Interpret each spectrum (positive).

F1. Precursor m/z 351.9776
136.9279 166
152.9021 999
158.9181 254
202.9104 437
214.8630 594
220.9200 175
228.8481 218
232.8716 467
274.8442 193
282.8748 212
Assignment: Reads as inorganic or metal-containing ion. (p = 0.65). Observed at 4.2 min.

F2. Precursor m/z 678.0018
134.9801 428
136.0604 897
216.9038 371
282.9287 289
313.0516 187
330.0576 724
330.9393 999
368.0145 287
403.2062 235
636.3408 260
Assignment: Ion formula probably C15H24KN5O17P3+. (p = 0.57). Observed at 3.3 min.
Structure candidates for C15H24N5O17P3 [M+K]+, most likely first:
  0.19 ADP-ribose 2'-phosphate, Nc1ncnc2c1ncn2C1OC(COP(=O)(O)OP(=O)(O)OC2OC(CO)C(O)C2O)C(O)C1OP(=O)(O)O
  0.04 ADP-ribose 1''-phosphate, Nc1ncnc2c1ncn2C1OC(COP(=O)(O)OP(=O)(O)OCC2OC(OP(=O)(O)O)C(O)C2O)C(O)C1O
  0.03 Nc1ncnc2c1ncn2C1OC(COP(=O)(O)OP(=O)(O)OCC2OC(O)C(O)C2O)C(O)C1OP(=O)(O)O
  0.74 something else
Peaks:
  m/z 136.0604 C4H10NO4+
  m/z 282.9287 C3H6KN2O7P2+
  m/z 330.9393 C5H10KO10P2+

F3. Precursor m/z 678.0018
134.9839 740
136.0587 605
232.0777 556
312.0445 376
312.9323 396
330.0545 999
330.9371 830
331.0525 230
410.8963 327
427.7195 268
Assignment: Ion formula probably C15H24KN5O17P3+. (p = 0.57). Observed at 3.5 min.

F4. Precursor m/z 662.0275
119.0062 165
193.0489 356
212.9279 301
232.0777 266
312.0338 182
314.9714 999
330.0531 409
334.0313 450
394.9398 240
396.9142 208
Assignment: Ion formula probably C15H24N5NaO17P3+. (p = 0.57). Observed at 4.7 min.
Structure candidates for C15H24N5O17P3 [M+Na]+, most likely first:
  0.13 ADP-ribose 1''-phosphate, Nc1ncnc2c1ncn2C1OC(COP(=O)(O)OP(=O)(O)OCC2OC(OP(=O)(O)O)C(O)C2O)C(O)C1O
  0.08 ADP-ribose 2'-phosphate, Nc1ncnc2c1ncn2C1OC(COP(=O)(O)OP(=O)(O)OC2OC(CO)C(O)C2O)C(O)C1OP(=O)(O)O
  0.06 Nc1ncnc2c1ncn2C1OC(COP(=O)(O)OP(=O)(O)OCC2OC(O)C(O)C2O)C(O)C1OP(=O)(O)O
  0.04 Nc1ncnc2c1ncn2C1OC(COP(=O)(O)OP(=O)(O)OCC(O)C(O)C(O)C=O)C(O)C1OP(=O)(O)O
  0.04 Nc1ncnc2c1ncn2C1OC(COP(=O)(OCC(O)C(O)C(O)C=O)OP(=O)(O)O)C(O)C1OP(=O)(O)O
  0.65 something else

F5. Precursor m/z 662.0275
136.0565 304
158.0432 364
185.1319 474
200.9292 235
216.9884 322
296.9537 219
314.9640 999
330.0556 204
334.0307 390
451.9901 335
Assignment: Ion formula probably C15H24N5NaO17P3+. (p = 0.57). Observed at 4.2 min.
Structure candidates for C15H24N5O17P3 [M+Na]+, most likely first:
  0.15 ADP-ribose 2'-phosphate, Nc1ncnc2c1ncn2C1OC(COP(=O)(O)OP(=O)(O)OC2OC(CO)C(O)C2O)C(O)C1OP(=O)(O)O
  0.09 ADP-ribose 1''-phosphate, Nc1ncnc2c1ncn2C1OC(COP(=O)(O)OP(=O)(O)OCC2OC(OP(=O)(O)O)C(O)C2O)C(O)C1O
  0.06 Nc1ncnc2c1ncn2C1OC(COP(=O)(O)OP(=O)(O)OCC2OC(O)C(O)C2O)C(O)C1OP(=O)(O)O
  0.03 Nc1ncnc2c1ncn2C1OC(COP(=O)(O)OP(=O)(O)OP(=O)(O)OCC2OC(O)C(O)C2O)C(O)C1O
  0.03 Nc1ncnc2c1ncn2C1OC(COP(=O)(O)OP(=O)(O)OCC(O)C(O)C(O)C=O)C(O)C1OP(=O)(O)O
  0.64 something else
Peaks:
  m/z 158.0432 C4H9NNaO4+
  m/z 216.9884 C5H7NaO6P+

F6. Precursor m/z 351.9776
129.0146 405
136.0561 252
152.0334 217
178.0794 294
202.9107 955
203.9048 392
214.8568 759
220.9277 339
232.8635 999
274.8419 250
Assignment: Reads as inorganic or metal-containing ion. (p = 0.65). Observed at 4.4 min.

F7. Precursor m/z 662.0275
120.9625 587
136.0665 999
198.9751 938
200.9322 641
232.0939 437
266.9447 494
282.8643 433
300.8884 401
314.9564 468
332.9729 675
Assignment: Ion formula probably C15H24N5NaO17P3+. (p = 0.57). Observed at 5.1 min.
Structure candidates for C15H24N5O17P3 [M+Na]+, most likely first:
  0.29 ADP-ribose 2'-phosphate, Nc1ncnc2c1ncn2C1OC(COP(=O)(O)OP(=O)(O)OC2OC(CO)C(O)C2O)C(O)C1OP(=O)(O)O
  0.06 ADP-ribose 1''-phosphate, Nc1ncnc2c1ncn2C1OC(COP(=O)(O)OP(=O)(O)OCC2OC(OP(=O)(O)O)C(O)C2O)C(O)C1O
  0.05 Nc1ncnc2c1ncn2C1OC(COP(=O)(O)OP(=O)(O)OCC(O)C(O)C(O)C=O)C(O)C1OP(=O)(O)O
  0.60 something else
Peaks:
  m/z 198.9751 C2H4N2O7P+

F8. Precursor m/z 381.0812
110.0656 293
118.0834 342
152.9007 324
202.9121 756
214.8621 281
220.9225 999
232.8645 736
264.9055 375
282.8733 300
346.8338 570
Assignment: Reads as inorganic or metal-containing ion. (p = 0.65). Observed at 3.1 min.

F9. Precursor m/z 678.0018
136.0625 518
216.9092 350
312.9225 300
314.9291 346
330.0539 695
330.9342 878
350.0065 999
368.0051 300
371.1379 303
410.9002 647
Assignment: Ion formula probably C15H24KN5O17P3+. (p = 0.57). Observed at 3.3 min.
Peaks:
  m/z 136.0625 C5H6N5+
  m/z 314.9291 CH10KO12P2+

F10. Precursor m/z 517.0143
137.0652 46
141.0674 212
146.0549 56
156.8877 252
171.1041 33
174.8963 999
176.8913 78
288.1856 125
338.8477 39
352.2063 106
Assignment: Reads as inorganic or metal-containing ion. A better scan would help confirm this. (p = 0.65). Observed at 2.4 min.

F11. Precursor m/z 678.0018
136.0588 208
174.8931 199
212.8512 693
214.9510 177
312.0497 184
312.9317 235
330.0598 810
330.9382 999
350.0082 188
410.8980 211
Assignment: Ion formula probably C15H24KN5O17P3+. (p = 0.57). Observed at 2.6 min.

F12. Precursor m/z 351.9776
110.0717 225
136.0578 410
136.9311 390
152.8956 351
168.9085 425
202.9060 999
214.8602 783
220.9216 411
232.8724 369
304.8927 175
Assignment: Reads as inorganic or metal-containing ion. (p = 0.65). Observed at 5.1 min.

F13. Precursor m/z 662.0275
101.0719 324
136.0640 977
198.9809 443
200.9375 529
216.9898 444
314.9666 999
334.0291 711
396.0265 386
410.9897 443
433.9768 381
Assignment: Ion formula probably C15H24N5NaO17P3+. (p = 0.57). Observed at 3.4 min.
Structure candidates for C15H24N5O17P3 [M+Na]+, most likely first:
  0.13 ADP-ribose 2'-phosphate, Nc1ncnc2c1ncn2C1OC(COP(=O)(O)OP(=O)(O)OC2OC(CO)C(O)C2O)C(O)C1OP(=O)(O)O
  0.09 ADP-ribose 1''-phosphate, Nc1ncnc2c1ncn2C1OC(COP(=O)(O)OP(=O)(O)OCC2OC(OP(=O)(O)O)C(O)C2O)C(O)C1O
  0.06 Nc1ncnc2c1ncn2C1OC(COP(=O)(O)OP(=O)(O)OCC2OC(O)C(O)C2O)C(O)C1OP(=O)(O)O
  0.04 Nc1ncnc2c1ncn2C1OC(COP(=O)(O)OP(=O)(O)OCC(O)C(O)C(O)C=O)C(O)C1OP(=O)(O)O
  0.68 something else
Peaks:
  m/z 101.0719 C4H9N2O+

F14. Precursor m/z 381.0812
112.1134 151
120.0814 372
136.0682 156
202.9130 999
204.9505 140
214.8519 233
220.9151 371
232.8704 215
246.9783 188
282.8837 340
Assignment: Reads as inorganic or metal-containing ion. (p = 0.65). Observed at 3.2 min.

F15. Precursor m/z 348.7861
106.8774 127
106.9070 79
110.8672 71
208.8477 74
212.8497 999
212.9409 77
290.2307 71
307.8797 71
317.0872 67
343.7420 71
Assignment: Reads as inorganic or metal-containing ion. (p = 0.65). Observed at 1.9 min.

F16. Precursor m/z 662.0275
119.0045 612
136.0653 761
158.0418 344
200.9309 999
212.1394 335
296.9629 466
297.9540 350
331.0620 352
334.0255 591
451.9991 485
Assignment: Ion formula probably C15H24N5NaO17P3+. Class: Purine nucleotides. (p = 0.57). Observed at 3.9 min.
Structure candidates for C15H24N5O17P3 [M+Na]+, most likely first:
  0.15 ADP-ribose 1''-phosphate, Nc1ncnc2c1ncn2C1OC(COP(=O)(O)OP(=O)(O)OCC2OC(OP(=O)(O)O)C(O)C2O)C(O)C1O
  0.10 ADP-ribose 2'-phosphate, Nc1ncnc2c1ncn2C1OC(COP(=O)(O)OP(=O)(O)OC2OC(CO)C(O)C2O)C(O)C1OP(=O)(O)O
  0.06 Nc1ncnc2c1ncn2C1OC(COP(=O)(O)OP(=O)(O)OCC2OC(O)C(O)C2O)C(O)C1OP(=O)(O)O
  0.03 Nc1ncnc2c1ncn2C1OC(COP(=O)(O)OP(=O)(O)OCC(O)C(O)C(O)C=O)C(O)C1OP(=O)(O)O
  0.66 something else
Peaks:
  m/z 331.0620 C12H17N2O5P2+

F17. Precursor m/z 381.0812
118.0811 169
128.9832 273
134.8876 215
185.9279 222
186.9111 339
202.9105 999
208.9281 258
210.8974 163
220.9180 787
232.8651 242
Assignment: Reads as inorganic or metal-containing ion. (p = 0.65). Observed at 3.7 min.

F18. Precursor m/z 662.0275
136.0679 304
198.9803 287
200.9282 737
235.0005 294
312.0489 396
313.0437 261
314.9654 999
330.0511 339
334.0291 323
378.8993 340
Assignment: Ion formula probably C15H24N5NaO17P3+. (p = 0.59). Observed at 3.7 min.
Structure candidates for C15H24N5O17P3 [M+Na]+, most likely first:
  0.13 ADP-ribose 1''-phosphate, Nc1ncnc2c1ncn2C1OC(COP(=O)(O)OP(=O)(O)OCC2OC(OP(=O)(O)O)C(O)C2O)C(O)C1O
  0.11 ADP-ribose 2'-phosphate, Nc1ncnc2c1ncn2C1OC(COP(=O)(O)OP(=O)(O)OC2OC(CO)C(O)C2O)C(O)C1OP(=O)(O)O
  0.09 Nc1ncnc2c1ncn2C1OC(COP(=O)(O)OP(=O)(O)OCC2OC(O)C(O)C2O)C(O)C1OP(=O)(O)O
  0.67 something else

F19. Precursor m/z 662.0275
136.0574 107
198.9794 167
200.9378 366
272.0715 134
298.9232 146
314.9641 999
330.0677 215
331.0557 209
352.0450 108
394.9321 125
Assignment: Ion formula probably C15H24N5NaO17P3+. (p = 0.57). Observed at 4.7 min.
Structure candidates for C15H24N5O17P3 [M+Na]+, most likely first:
  0.13 ADP-ribose 2'-phosphate, Nc1ncnc2c1ncn2C1OC(COP(=O)(O)OP(=O)(O)OC2OC(CO)C(O)C2O)C(O)C1OP(=O)(O)O
  0.10 ADP-ribose 1''-phosphate, Nc1ncnc2c1ncn2C1OC(COP(=O)(O)OP(=O)(O)OCC2OC(OP(=O)(O)O)C(O)C2O)C(O)C1O
  0.06 Nc1ncnc2c1ncn2C1OC(COP(=O)(O)OP(=O)(O)OCC2OC(O)C(O)C2O)C(O)C1OP(=O)(O)O
  0.03 Nc1ncnc2c1ncn2C1OC(COP(=O)(O)OP(=O)(O)OP(=O)(O)O)C(O)C1OC1OC(CO)C(O)C1O
  0.68 something else

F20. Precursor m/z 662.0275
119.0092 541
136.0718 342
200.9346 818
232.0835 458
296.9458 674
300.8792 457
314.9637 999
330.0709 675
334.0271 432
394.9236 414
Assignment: Ion formula probably C15H24N5NaO17P3+. (p = 0.57). Observed at 3.4 min.
Structure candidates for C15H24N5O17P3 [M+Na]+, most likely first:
  0.12 ADP-ribose 1''-phosphate, Nc1ncnc2c1ncn2C1OC(COP(=O)(O)OP(=O)(O)OCC2OC(OP(=O)(O)O)C(O)C2O)C(O)C1O
  0.08 Nc1ncnc2c1ncn2C1OC(COP(=O)(O)OP(=O)(O)OCC2OC(O)C(O)C2O)C(O)C1OP(=O)(O)O
  0.07 ADP-ribose 2'-phosphate, Nc1ncnc2c1ncn2C1OC(COP(=O)(O)OP(=O)(O)OC2OC(CO)C(O)C2O)C(O)C1OP(=O)(O)O
  0.04 Nc1ncnc2c1ncn2C1OC(COP(=O)(O)OP(=O)(O)OCC(O)C(O)C(O)C=O)C(O)C1OP(=O)(O)O
  0.03 Nc1ncnc2c1ncn2C1OC(COP(=O)(O)OP(=O)(O)O)C(O)C1OC1OC(COP(=O)(O)O)C(O)C1O
  0.66 something else
Peaks:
  m/z 119.0092 C2H3N2O4+
  m/z 136.0718 C3H10N3O3+

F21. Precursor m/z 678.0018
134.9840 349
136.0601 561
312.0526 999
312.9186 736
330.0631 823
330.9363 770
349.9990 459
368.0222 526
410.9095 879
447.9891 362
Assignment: Ion formula probably C15H24KN5O17P3+. (p = 0.57). Observed at 3.2 min.
Peaks:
  m/z 136.0601 C4H10NO4+
  m/z 312.9186 C7H4KN2O6P2+

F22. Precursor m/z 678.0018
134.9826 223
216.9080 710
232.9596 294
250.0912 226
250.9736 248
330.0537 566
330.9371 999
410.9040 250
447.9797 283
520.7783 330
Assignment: Ion formula probably C15H24KN5O17P3+. (p = 0.57). Observed at 3.0 min.

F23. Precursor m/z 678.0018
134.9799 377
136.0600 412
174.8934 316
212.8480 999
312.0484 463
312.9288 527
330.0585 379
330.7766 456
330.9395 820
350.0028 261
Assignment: Ion formula probably C15H24KN5O17P3+. (p = 0.57). Observed at 2.5 min.
Peaks:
  m/z 330.9395 C5H10KO10P2+

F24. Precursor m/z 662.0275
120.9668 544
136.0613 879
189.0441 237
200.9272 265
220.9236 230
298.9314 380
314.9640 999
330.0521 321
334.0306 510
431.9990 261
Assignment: Ion formula probably C15H24N5NaO17P3+. (p = 0.57). Observed at 4.1 min.
Structure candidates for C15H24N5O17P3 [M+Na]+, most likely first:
  0.18 ADP-ribose 2'-phosphate, Nc1ncnc2c1ncn2C1OC(COP(=O)(O)OP(=O)(O)OC2OC(CO)C(O)C2O)C(O)C1OP(=O)(O)O
  0.08 ADP-ribose 1''-phosphate, Nc1ncnc2c1ncn2C1OC(COP(=O)(O)OP(=O)(O)OCC2OC(OP(=O)(O)O)C(O)C2O)C(O)C1O
  0.05 Nc1ncnc2c1ncn2C1OC(COP(=O)(O)OP(=O)(O)OCC2OC(O)C(O)C2O)C(O)C1OP(=O)(O)O
  0.05 Nc1ncnc2c1ncn2C1OC(COP(=O)(O)OP(=O)(O)OP(=O)(O)OCC2OC(O)C(O)C2O)C(O)C1O
  0.64 something else
Peaks:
  m/z 136.0613 C4H10NO4+

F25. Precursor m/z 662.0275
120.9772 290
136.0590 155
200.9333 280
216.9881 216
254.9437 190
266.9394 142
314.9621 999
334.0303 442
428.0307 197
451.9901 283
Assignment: Ion formula probably C15H24N5NaO17P3+. (p = 0.57). Observed at 4.4 min.
Structure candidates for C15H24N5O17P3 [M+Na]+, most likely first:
  0.13 ADP-ribose 1''-phosphate, Nc1ncnc2c1ncn2C1OC(COP(=O)(O)OP(=O)(O)OCC2OC(OP(=O)(O)O)C(O)C2O)C(O)C1O
  0.08 ADP-ribose 2'-phosphate, Nc1ncnc2c1ncn2C1OC(COP(=O)(O)OP(=O)(O)OC2OC(CO)C(O)C2O)C(O)C1OP(=O)(O)O
  0.06 Nc1ncnc2c1ncn2C1OC(COP(=O)(O)OP(=O)(O)OCC2OC(O)C(O)C2O)C(O)C1OP(=O)(O)O
  0.03 Nc1ncnc2c1ncn2C1OC(COP(=O)(O)OP(=O)(O)OP(=O)(O)O)C(O)C1OC1OC(CO)C(O)C1O
  0.03 Nc1ncnc2c1ncn2C1OC(COP(=O)(O)OP(=O)(O)OCC(O)C(O)C(O)C=O)C(O)C1OP(=O)(O)O
  0.67 something else
Peaks:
  m/z 120.9772 C2HO6+
  m/z 216.9881 C5H7NaO6P+
  m/z 254.9437 C3H6NaO8P2+
  m/z 266.9394 C2H4O13P+

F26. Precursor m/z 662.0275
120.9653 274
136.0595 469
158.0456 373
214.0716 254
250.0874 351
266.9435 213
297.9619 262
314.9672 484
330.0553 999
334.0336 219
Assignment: Ion formula probably C15H24N5NaO17P3+. Class: Purine nucleotides. (p = 0.57). Observed at 4.5 min.
Structure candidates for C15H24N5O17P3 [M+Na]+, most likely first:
  0.13 ADP-ribose 1''-phosphate, Nc1ncnc2c1ncn2C1OC(COP(=O)(O)OP(=O)(O)OCC2OC(OP(=O)(O)O)C(O)C2O)C(O)C1O
  0.07 Nc1ncnc2c1ncn2C1OC(COP(=O)(O)OP(=O)(O)OCC2OC(O)C(O)C2O)C(O)C1OP(=O)(O)O
  0.06 ADP-ribose 2'-phosphate, Nc1ncnc2c1ncn2C1OC(COP(=O)(O)OP(=O)(O)OC2OC(CO)C(O)C2O)C(O)C1OP(=O)(O)O
  0.04 Nc1ncnc2c1ncn2C1OC(COP(=O)(O)OP(=O)(O)O)C(O)C1OP(=O)(O)OCC1OC(O)C(O)C1O
  0.04 Nc1ncnc2c1ncn2C1OC(COP(=O)(O)OP(=O)(O)O)C(O)C1OC1OC(COP(=O)(O)O)C(O)C1O
  0.66 something else
Peaks:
  m/z 266.9435 C4H6NaO8P2+
  m/z 297.9619 C3H7N3NaO8P2+

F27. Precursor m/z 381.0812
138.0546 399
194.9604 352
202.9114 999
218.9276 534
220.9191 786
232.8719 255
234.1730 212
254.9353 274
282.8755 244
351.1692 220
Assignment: Reads as inorganic or metal-containing ion. (p = 0.65). Observed at 3.5 min.

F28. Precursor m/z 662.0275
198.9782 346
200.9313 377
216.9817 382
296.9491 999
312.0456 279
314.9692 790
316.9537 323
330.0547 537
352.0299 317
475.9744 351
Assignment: Ion formula probably C15H24N5NaO17P3+. (p = 0.57). Observed at 4.5 min.
Structure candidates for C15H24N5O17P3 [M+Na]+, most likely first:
  0.17 ADP-ribose 2'-phosphate, Nc1ncnc2c1ncn2C1OC(COP(=O)(O)OP(=O)(O)OC2OC(CO)C(O)C2O)C(O)C1OP(=O)(O)O
  0.12 ADP-ribose 1''-phosphate, Nc1ncnc2c1ncn2C1OC(COP(=O)(O)OP(=O)(O)OCC2OC(OP(=O)(O)O)C(O)C2O)C(O)C1O
  0.09 Nc1ncnc2c1ncn2C1OC(COP(=O)(O)OP(=O)(O)OCC2OC(O)C(O)C2O)C(O)C1OP(=O)(O)O
  0.04 Nc1ncnc2c1ncn2C1OC(COP(=O)(O)OP(=O)(O)OCC(O)C(O)C(O)C=O)C(O)C1OP(=O)(O)O
  0.58 something else

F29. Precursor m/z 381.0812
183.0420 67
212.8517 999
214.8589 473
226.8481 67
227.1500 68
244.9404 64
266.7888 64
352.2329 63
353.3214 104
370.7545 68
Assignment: Reads as inorganic or metal-containing ion. (p = 0.65). Observed at 2.1 min.

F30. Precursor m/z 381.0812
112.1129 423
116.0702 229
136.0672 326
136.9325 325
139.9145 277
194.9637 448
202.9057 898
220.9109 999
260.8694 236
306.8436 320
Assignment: Reads as inorganic or metal-containing ion. (p = 0.65). Observed at 3.3 min.

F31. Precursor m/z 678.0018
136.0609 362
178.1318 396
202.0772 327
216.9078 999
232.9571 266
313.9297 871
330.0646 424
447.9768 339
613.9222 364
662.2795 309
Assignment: Ion formula probably C15H24KN5O17P3+. (p = 0.57). Observed at 3.8 min.
Structure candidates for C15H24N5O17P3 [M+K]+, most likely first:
  0.20 ADP-ribose 2'-phosphate, Nc1ncnc2c1ncn2C1OC(COP(=O)(O)OP(=O)(O)OC2OC(CO)C(O)C2O)C(O)C1OP(=O)(O)O
  0.05 ADP-ribose 1''-phosphate, Nc1ncnc2c1ncn2C1OC(COP(=O)(O)OP(=O)(O)OCC2OC(OP(=O)(O)O)C(O)C2O)C(O)C1O
  0.03 Nc1ncnc2c1ncn2C1OC(COP(=O)(O)OP(=O)(O)OCC2OC(O)C(O)C2O)C(O)C1OP(=O)(O)O
  0.72 something else
Peaks:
  m/z 136.0609 C4H10NO4+

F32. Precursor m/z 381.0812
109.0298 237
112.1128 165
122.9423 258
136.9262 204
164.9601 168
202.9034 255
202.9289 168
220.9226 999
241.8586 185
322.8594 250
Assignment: Reads as inorganic or metal-containing ion. (p = 0.65). Observed at 3.0 min.

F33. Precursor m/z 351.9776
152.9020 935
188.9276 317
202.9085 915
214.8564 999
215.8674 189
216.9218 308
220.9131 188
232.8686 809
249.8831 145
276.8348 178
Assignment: Reads as inorganic or metal-containing ion. (p = 0.80). Observed at 4.9 min.

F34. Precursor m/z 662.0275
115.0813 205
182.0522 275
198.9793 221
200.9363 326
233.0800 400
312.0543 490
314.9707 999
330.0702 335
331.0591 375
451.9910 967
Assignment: Ion formula probably C15H24N5NaO17P3+. (p = 0.57). Observed at 4.8 min.
Structure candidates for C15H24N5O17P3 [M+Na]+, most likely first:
  0.13 ADP-ribose 1''-phosphate, Nc1ncnc2c1ncn2C1OC(COP(=O)(O)OP(=O)(O)OCC2OC(OP(=O)(O)O)C(O)C2O)C(O)C1O
  0.10 ADP-ribose 2'-phosphate, Nc1ncnc2c1ncn2C1OC(COP(=O)(O)OP(=O)(O)OC2OC(CO)C(O)C2O)C(O)C1OP(=O)(O)O
  0.10 Nc1ncnc2c1ncn2C1OC(COP(=O)(O)OP(=O)(O)OCC2OC(O)C(O)C2O)C(O)C1OP(=O)(O)O
  0.05 Nc1ncnc2c1ncn2C1OC(COP(=O)(O)OP(=O)(O)OCC(O)C(O)C(O)C=O)C(O)C1OP(=O)(O)O
  0.62 something else
Peaks:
  m/z 200.9363 C2H3O7P2+

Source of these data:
MS platform: 6530 QTOF
Run type: blank
Study: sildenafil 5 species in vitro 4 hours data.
Keywords: sildeanfil, meatoblism, 5 speicis
